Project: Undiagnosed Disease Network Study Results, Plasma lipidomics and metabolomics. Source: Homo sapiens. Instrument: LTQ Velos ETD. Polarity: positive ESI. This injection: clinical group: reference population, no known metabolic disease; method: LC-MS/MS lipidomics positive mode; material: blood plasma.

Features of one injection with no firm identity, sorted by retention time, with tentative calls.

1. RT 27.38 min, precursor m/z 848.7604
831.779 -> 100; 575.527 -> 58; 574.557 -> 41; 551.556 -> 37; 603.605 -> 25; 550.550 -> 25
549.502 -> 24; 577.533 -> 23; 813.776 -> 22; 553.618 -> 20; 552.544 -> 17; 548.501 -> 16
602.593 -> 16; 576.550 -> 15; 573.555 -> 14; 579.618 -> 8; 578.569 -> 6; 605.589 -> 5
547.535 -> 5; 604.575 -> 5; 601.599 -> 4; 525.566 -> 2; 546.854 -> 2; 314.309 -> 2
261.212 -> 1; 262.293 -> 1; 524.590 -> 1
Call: Best ion formula, uncertain: C53H100NO6+. What was isolated is the M+2 isotope of that ion.

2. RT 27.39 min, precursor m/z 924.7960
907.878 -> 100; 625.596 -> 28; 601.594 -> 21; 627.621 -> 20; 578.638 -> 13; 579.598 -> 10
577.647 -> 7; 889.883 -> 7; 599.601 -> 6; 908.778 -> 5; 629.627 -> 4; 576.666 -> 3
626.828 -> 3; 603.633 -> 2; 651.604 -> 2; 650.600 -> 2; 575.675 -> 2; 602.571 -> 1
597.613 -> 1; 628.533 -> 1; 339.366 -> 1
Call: The ion is C59H104NO6+. What was isolated is the M+2 isotope of that ion.

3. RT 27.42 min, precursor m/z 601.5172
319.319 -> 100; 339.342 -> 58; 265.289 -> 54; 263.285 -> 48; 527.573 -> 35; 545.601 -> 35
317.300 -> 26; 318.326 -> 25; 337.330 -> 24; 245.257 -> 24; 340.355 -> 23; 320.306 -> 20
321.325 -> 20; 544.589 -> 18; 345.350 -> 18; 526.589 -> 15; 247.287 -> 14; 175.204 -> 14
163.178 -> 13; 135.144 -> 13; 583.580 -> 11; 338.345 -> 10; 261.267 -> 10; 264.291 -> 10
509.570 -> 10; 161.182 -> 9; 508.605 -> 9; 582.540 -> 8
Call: Best ion formula, uncertain: C39H69O4+. This scan alone may not settle the call.

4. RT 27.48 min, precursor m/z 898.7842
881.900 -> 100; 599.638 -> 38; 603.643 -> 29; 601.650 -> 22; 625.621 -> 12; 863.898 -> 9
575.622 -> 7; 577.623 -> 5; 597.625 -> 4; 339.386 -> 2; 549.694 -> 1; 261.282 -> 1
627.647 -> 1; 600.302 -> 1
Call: Best ion formula, uncertain: C57H104NO6+.

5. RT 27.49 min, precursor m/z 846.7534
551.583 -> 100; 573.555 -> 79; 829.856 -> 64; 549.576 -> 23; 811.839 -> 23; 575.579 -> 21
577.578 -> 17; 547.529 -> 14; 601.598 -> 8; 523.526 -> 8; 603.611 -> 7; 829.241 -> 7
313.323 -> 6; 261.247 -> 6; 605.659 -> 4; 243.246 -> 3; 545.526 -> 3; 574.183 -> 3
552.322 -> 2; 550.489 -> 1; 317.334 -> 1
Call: Best ion formula, uncertain: C53H100NO6+.

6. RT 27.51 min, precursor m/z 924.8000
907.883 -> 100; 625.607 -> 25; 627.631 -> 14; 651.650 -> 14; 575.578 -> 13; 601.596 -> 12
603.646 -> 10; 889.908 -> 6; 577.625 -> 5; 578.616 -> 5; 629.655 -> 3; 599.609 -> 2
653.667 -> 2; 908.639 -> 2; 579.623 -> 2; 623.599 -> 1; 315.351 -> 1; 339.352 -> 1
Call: Best ion formula, uncertain: C59H106NO6+. This scan alone may not settle the call. Some main peaks are unassigned, so the spectrum may be mixed.

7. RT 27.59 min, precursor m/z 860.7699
601.541 -> 100 <C36H73O6+>; 843.782 -> 98; 563.503 -> 98 <C36H67O4+>; 561.547 -> 87; 603.561 -> 56 <C39H73NO3+•>; 587.529 -> 45 <C38H69NO3+•>
575.532 -> 33; 825.787 -> 16; 589.547 -> 12; 573.517 -> 9; 577.528 -> 8; 565.511 -> 6
339.387 -> 3; 602.156 -> 2; 591.584 -> 2; 564.219 -> 2; 537.474 -> 2; 615.649 -> 1
263.224 -> 1; 559.476 -> 1; 549.584 -> 1; 299.267 -> 1
Call: Best ion formula, uncertain: C54H102NO6+. Estimated probability 0.79.

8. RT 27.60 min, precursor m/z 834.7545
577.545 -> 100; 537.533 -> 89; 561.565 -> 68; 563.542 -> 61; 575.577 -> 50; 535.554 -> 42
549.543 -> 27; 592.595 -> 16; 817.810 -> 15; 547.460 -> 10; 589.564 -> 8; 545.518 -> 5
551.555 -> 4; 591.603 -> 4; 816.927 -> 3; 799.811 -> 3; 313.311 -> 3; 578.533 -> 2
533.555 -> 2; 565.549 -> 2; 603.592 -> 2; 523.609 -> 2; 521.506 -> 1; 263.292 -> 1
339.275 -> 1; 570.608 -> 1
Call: Best ion formula, uncertain: C52H100NO6+.

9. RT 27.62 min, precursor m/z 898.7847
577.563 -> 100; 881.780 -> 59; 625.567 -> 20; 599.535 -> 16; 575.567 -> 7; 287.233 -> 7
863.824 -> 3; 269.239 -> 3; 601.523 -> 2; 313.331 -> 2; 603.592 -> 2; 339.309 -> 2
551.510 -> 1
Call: Best ion formula, uncertain: C57H104NO6+.

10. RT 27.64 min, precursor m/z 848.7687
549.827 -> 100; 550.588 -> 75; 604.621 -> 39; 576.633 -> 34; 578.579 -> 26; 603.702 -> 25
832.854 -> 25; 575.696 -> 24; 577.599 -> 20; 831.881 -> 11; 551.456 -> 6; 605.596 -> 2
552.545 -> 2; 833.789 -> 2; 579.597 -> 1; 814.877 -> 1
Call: Best ion formula, uncertain: C53H102NO6+.

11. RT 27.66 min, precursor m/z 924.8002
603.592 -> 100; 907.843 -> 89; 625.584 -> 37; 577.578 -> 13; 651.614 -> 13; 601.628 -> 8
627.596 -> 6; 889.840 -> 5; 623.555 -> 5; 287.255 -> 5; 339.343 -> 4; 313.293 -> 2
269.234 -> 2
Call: The ion is C59H106NO6+. This scan alone may not settle the call.

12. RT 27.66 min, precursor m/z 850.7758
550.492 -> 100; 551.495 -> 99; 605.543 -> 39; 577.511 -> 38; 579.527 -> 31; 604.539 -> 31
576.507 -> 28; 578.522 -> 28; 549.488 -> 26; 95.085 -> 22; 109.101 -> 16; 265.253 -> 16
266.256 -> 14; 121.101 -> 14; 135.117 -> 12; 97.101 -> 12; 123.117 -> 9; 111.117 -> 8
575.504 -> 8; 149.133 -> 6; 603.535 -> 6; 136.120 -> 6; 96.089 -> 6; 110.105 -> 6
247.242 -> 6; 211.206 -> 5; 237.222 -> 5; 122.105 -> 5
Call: The ion is C53H102NO6+. What was isolated is the M+2 isotope of that ion.

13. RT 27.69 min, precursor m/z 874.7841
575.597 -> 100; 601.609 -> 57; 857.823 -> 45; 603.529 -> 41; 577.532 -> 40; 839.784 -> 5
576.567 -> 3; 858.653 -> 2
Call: Best ion formula, uncertain: C55H104NO6+.

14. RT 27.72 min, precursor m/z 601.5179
601.520 -> 100 <C39H69O4+ precursor>; 95.085 -> 71 <C7H11+>; 109.101 -> 49 <C8H13+>; 121.101 -> 40 <C9H13+>; 135.117 -> 37 <C10H15+>; 123.117 -> 29 <C9H15+>
263.237 -> 27 <C18H31O+>; 97.101 -> 22 <C7H13+>; 149.133 -> 22 <C11H17+>; 265.253 -> 19 <C18H33O+>; 93.070 -> 18 <C7H9+>; 107.086 -> 17 <C8H11+>
137.133 -> 15 <C10H17+>; 163.148 -> 13 <C12H19+>; 133.101 -> 12 <C10H13+>; 111.117 -> 11 <C8H15+>; 247.242 -> 11 <C18H31+>; 161.133 -> 10 <C12H17+>
175.148 -> 9 <C13H19+>; 545.494 -> 9 <C36H65O3+>; 151.148 -> 9 <C11H19+>; 147.117 -> 9 <C11H15+>; 245.227 -> 9 <C18H29+>; 119.086 -> 7 <C9H11+>
91.054 -> 6 <C7H7+>; 165.164 -> 6 <C12H21+>; 153.128 -> 6 <C10H17O+>; 105.070 -> 5 <C8H9+>
Call: Best ion formula, uncertain: C39H69O4+. Estimated probability 0.85.

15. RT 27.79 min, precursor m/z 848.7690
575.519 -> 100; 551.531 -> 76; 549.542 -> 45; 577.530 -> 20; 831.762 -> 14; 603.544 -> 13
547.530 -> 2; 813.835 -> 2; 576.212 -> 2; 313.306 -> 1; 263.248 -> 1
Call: The ion is C53H102NO6+. This scan alone may not settle the call.

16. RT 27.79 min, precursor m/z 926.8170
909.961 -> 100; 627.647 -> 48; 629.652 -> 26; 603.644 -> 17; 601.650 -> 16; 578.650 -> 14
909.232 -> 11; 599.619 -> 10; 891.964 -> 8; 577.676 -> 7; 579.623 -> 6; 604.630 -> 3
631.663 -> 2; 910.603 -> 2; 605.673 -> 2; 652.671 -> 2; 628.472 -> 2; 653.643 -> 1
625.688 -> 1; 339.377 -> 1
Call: The ion is C59H108NO6+. This scan alone may not settle the call.

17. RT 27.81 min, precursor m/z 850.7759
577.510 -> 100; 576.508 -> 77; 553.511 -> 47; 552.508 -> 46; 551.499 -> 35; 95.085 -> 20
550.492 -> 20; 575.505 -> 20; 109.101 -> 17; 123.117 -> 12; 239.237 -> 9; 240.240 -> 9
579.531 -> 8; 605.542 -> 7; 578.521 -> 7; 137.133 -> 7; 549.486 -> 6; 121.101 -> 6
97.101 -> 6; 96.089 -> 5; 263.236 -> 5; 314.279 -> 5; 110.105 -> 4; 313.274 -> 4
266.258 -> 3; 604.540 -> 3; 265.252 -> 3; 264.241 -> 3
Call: The ion is C53H102NO6+. What was isolated is the M+2 isotope of that ion.

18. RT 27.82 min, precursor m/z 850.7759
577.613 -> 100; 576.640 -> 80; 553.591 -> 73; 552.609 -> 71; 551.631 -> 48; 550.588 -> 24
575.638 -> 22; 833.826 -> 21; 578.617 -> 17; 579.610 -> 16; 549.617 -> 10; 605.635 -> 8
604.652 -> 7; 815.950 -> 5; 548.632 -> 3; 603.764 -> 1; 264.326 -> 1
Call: The ion is C53H102NO6+. What was isolated is the M+2 isotope of that ion.

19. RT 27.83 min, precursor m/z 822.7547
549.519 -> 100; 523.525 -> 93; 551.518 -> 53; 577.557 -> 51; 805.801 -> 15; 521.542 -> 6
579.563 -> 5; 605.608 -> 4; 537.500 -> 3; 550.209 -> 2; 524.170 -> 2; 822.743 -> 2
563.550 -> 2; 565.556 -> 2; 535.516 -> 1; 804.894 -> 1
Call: Best ion formula, uncertain: C51H100NO6+. This scan alone may not settle the call.
